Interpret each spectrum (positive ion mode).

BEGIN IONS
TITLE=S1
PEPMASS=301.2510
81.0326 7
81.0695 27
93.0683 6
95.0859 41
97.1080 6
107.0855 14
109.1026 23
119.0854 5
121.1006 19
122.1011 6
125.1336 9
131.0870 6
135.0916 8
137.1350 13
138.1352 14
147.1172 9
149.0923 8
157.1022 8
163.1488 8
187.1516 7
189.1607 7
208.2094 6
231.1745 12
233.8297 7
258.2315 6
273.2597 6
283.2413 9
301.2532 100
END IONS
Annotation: Tentative composition C21H33O+. Observed at 454 s.

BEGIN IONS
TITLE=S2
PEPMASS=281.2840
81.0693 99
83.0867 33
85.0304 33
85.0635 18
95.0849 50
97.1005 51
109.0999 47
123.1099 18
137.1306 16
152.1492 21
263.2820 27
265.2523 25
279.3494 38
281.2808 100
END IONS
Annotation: Likely formula C19H36O ([M+H]+, ion C19H37O+). Confidence 0.72. Observed at 456 s.
Peak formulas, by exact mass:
- 81.0693 = C6H9+
- 85.0635 = C5H9O+
- 95.0849 = C7H11+
- 97.1005 = C7H13+
- 109.0999 = C8H13+
- 265.2523 = C18H33O+ (loss of CH4)
- 281.2808 = C19H37O+ (precursor)

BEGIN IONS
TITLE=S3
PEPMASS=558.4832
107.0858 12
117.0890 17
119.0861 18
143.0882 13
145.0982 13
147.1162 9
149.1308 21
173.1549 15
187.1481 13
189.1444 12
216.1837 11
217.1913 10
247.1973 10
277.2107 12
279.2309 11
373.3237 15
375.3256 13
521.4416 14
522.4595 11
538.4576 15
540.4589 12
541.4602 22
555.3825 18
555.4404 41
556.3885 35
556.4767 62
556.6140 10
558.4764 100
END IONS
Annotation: Neutral losses: 2 H2O to 522.4595. By mass alone: 147.1162 C11H15+, 107.0858 C8H11+. Observed at 519 s.

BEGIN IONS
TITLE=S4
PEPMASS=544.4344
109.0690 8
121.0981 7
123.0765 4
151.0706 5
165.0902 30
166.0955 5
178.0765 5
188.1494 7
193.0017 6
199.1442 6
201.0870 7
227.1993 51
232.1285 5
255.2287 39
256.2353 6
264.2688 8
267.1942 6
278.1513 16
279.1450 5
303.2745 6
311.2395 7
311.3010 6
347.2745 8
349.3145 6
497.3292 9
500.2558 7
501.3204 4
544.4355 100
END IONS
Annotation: Tentative composition C34H58NO4+. This scan alone may not settle the call. Observed at 587 s.

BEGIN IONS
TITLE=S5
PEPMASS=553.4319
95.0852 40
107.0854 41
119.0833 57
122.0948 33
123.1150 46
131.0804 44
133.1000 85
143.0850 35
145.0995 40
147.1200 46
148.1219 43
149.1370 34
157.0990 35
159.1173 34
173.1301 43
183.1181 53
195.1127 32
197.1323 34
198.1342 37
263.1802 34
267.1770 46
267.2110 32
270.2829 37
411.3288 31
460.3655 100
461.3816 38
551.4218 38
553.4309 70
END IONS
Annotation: By mass alone: 143.0850 C11H11+, 133.1000 C10H13+, 131.0804 C5H11N2O2+, 107.0854 C8H11+, 95.0852 C7H11+. Observed at 589 s.

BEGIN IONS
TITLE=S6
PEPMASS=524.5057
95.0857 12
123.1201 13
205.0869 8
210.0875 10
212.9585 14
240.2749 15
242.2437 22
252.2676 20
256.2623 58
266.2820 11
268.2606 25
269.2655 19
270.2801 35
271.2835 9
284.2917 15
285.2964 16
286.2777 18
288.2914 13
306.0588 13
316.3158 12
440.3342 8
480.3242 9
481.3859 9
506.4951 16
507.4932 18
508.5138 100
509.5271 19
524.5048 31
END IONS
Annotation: Neutral losses: H2O to 506.4951. By mass alone: 95.0857 C7H11+. Observed at 591 s.

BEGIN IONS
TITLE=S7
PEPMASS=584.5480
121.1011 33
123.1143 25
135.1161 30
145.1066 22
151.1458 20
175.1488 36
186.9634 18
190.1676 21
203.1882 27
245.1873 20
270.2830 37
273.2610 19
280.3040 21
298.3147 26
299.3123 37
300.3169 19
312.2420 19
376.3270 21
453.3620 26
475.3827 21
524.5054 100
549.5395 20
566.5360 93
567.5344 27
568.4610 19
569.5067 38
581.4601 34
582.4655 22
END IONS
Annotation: Neutral losses: H2O to 566.5360. By mass alone: 135.1161 C10H15+, 121.1011 C9H13+. Observed at 593 s.

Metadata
Sample origin: Homo sapiens
MS platform: maXis
Study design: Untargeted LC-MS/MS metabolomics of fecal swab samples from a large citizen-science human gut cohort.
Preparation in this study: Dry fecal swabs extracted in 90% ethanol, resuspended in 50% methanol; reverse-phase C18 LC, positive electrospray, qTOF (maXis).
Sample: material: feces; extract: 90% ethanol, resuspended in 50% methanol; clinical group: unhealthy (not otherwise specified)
Dataset: AmericanGut3K dataset
